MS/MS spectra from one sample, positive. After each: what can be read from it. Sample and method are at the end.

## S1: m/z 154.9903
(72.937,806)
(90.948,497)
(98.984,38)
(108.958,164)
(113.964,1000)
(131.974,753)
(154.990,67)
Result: Likely inorganic or metal-containing ion. Estimated probability 0.80. tR 11.6 min.

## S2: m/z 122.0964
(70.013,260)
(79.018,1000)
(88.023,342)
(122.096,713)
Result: Ion formula probably C8H12N+. A better scan would help confirm this. Some main peaks are unassigned, so the spectrum may be mixed. tR 11.6 min.

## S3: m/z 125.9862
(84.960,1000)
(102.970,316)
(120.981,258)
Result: Likely calcium adduct ion: CaC3H4NO2+. Estimated probability 0.65. tR 11.6 min.

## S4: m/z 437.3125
(98.984,592)
(259.217,360) "C17H27N2+"
(264.123,384) "C14H18NO4+"
(308.197,1000) "C16H26N3O3+"
(374.244,525) "C21H32N3O3+"
(392.255,978) "C21H34N3O4+"
(411.301,416)
Result: Ion formula probably C23H41N4O4+. Estimated probability 0.54. tR 11.7 min.

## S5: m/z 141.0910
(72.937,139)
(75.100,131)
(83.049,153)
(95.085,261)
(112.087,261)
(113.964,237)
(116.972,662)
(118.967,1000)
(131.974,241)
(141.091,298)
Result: Ion C8H13O2+, likely [M+H]+ of C8H12O2; structure open. Some main peaks are unassigned, so the spectrum may be mixed. tR 11.7 min.

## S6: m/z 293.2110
(87.008,53) "C3H3O3+"
(95.049,32) "C6H7O+"
(151.112,26) "C10H15O+"
(163.111,85) "C11H15O+"
(203.144,111) "C14H19O+"
(209.118,35) "C12H17O3+"
(219.175,402) "C15H23O+"
(237.112,102)
(265.179,38) "C16H25O3+"
(293.211,1000) "C18H29O3+ (precursor)"
Result: Ion C18H29O3+, likely [M+H]+ of C18H28O3; structure open. Estimated probability 0.75. tR 11.8 min.

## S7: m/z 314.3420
(71.086,60) "C5H11+"
(84.001,60)
(85.101,67) "C6H13+"
(247.812,64)
(290.879,72)
(296.063,767)
(296.299,100)
(296.331,1000) "C20H42N+"
(299.050,102)
(314.341,398) "C20H44NO+ (precursor)"
Result: Ion formula probably C20H44NO+. Estimated probability 0.77. tR 12.0 min.

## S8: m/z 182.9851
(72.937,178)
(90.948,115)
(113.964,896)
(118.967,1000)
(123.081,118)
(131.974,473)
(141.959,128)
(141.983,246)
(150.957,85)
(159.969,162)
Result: Likely inorganic or metal-containing ion. Estimated probability 0.80. tR 12.1 min.

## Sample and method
Listed for the study as a whole: Penicillium, Ampelomyces
MS platform: Q Exactive
Time: 1 week
Method: Q Exactive, Scherzo column
Material: fungal mycelium culture extract
Study: Fungal symbiont annotation validation
